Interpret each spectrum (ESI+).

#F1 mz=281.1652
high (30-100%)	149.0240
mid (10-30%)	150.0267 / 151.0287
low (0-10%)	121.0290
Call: Likely formula C16H22O4 ([M+H]+, ion C16H23O4+). The selected precursor is its M+2 isotope peak. It comes off at 8.5 min.

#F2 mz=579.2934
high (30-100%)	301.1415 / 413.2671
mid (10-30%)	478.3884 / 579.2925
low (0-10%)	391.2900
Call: Best ion formula, uncertain: C32H44NaO8+. Likely class: Benzene and substituted derivatives. It comes off at 8.6 min.
Fragment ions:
579.2925 C32H44NaO8+ (precursor)
301.1415 C16H22NaO4+

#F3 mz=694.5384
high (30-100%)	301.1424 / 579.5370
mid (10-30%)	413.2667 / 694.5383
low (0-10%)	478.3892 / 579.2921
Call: The ion is C37H77NO8P+. It comes off at 8.6 min.

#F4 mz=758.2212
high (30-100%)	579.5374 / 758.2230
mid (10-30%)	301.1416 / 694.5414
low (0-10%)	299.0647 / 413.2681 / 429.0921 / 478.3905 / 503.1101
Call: Likely siloxane background ion. This scan alone may not settle the call. It comes off at 8.6 min.

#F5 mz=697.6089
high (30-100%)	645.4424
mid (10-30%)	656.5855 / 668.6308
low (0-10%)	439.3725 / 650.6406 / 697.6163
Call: Best ion formula, uncertain: C41H81N2O6+. This ion alone may not settle the call. Much of the strong signal is not assigned to this ion. It comes off at 8.7 min.

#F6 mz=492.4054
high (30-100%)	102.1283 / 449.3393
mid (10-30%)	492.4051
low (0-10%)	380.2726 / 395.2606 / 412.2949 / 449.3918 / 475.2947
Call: Best ion formula, uncertain: C30H54NO4+. This scan alone may not settle the call. It comes off at 8.8 min.

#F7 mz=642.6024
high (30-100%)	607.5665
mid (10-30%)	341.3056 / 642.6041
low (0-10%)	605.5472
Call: Best ion formula, uncertain: C39H80NO5+. It comes off at 8.8 min.
Fragment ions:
642.6041 C39H80NO5+ (precursor)
607.5665 C39H75O4+ (loss of H2O + NH3)
341.3056 C21H41O3+

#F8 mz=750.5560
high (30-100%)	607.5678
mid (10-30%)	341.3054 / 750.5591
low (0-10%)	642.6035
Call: Candidate ion formulas, none certain: C40H82NO7P2+ 0.49. It comes off at 8.8 min.

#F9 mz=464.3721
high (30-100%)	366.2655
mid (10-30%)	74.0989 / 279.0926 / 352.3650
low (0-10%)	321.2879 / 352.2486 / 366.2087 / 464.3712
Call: Best ion formula, uncertain: C28H50NO4+. This scan alone may not settle the call. It comes off at 8.8 min.
Fragment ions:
464.3712 C28H50NO4+ (precursor)
366.2655 C21H36NO4+ (loss of C7H14)

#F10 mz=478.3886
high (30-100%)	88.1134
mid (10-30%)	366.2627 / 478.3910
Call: Best ion formula, uncertain: C29H52NO4+. Likely class: Steroids and steroid derivatives. It comes off at 8.8 min.
Fragment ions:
478.3910 C29H52NO4+ (precursor)
366.2627 C21H36NO4+ (loss of C8H16)
88.1134 C5H14N+

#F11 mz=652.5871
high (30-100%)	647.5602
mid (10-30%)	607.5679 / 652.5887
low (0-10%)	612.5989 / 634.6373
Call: Likely inorganic or metal-containing ion. It comes off at 8.8 min.

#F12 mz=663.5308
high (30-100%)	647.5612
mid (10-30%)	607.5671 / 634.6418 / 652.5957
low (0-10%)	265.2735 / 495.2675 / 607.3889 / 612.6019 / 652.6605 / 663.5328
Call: Best ion formula, uncertain: C39H76KO5+. This ion alone may not settle the call. Much of the strong signal is not assigned to this ion. It comes off at 8.9 min.

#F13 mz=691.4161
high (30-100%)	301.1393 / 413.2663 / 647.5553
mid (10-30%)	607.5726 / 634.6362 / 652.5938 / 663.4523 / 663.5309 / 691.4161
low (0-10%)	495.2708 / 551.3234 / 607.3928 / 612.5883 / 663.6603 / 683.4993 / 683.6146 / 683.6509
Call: Best ion formula, uncertain: C40H60NaO8+. This scan alone may not settle the call. Much of the strong signal is not assigned to this ion. It comes off at 8.9 min.

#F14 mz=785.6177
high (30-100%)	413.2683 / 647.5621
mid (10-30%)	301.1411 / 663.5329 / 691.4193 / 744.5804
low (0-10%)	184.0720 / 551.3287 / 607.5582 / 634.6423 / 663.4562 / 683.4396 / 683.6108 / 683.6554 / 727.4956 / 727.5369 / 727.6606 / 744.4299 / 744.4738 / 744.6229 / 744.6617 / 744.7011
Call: A weak lead: PC O-36:4, C44H82NO7P, [M+NH4]+. It comes off at 8.9 min.
Fragment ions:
727.5369 C40H76N2O7P+ (loss of C4H10)

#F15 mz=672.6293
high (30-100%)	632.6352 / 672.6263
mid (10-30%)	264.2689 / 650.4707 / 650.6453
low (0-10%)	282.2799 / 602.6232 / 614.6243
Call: Likely formula C42H83NO3 ([M+Na]+, ion C42H83NNaO3+). Likely class: Sphingolipids. It comes off at 8.9 min.
Fragment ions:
672.6263 C42H83NNaO3+ (precursor)
282.2799 C18H36NO+
264.2689 C18H34N+

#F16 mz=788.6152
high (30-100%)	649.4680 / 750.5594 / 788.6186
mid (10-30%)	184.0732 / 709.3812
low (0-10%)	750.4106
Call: Likely formula C44H86NO8P ([M+H]+, ion C44H87NO8P+). Likely class: Glycerophospholipids. It comes off at 9.0 min.
Fragment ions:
788.6186 C44H87NO8P+ (precursor)
184.0732 C5H15NO4P+

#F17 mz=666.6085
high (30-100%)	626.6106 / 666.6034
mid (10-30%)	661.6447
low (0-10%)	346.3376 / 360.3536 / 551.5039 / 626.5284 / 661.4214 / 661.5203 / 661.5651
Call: Likely inorganic or metal-containing ion. It comes off at 9.1 min.

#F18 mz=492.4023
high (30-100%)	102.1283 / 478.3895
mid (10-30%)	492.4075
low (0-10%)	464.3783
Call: Best ion formula, uncertain: C30H54NO4+. It comes off at 9.5 min.
Fragment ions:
492.4075 C30H54NO4+ (precursor)
478.3895 C29H52NO4+ (loss of CH2)
102.1283 C6H16N+

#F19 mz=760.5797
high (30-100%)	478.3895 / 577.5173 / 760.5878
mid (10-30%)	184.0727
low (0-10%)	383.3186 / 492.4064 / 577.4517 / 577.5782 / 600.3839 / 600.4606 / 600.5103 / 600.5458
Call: Probably PC 34:1, C42H82NO8P, as [M+H]+. This scan alone may not settle the call. It comes off at 9.5 min.
Fragment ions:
760.5878 C42H83NO8P+ (precursor)
600.5103 C35H71NO4P+ (loss of C7H12O4)
600.4606 C30H67NO8P+ (loss of C12H16)
577.5173 C37H69O4+ (loss of C5H14NO4P)
492.4064 C30H54NO4+
478.3895 C29H52NO4+
184.0727 C5H15NO4P+

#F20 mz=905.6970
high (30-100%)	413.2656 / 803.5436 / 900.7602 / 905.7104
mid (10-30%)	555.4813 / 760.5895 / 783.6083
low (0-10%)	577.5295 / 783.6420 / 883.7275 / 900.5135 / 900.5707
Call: The ion is C59H94NaO5+. This ion alone may not settle the call. It comes off at 9.6 min.

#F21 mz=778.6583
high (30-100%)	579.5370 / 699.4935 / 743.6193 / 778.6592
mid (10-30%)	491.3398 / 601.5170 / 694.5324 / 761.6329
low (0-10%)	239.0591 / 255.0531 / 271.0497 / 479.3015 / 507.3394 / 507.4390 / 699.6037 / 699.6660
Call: Losses from the precursor: NH3 to 761.6329, H2O + NH3 to 743.6193. It comes off at 9.6 min.

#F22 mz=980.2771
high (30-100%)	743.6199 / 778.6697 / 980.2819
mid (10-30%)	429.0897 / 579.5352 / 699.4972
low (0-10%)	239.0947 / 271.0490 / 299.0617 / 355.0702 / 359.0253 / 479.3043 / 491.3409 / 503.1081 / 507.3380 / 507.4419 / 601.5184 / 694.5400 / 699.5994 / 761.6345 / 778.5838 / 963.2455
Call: Likely siloxane background ion. This scan alone may not settle the call. It comes off at 9.6 min.

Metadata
Run type: pooled QC
Study: Metabolomics Workbench ST000682 - GNPS - Retinal tissue knockout to study efflux of cholesterol (AGCA1/G1 double KO - TY and LysM cre) - part II
MassIVE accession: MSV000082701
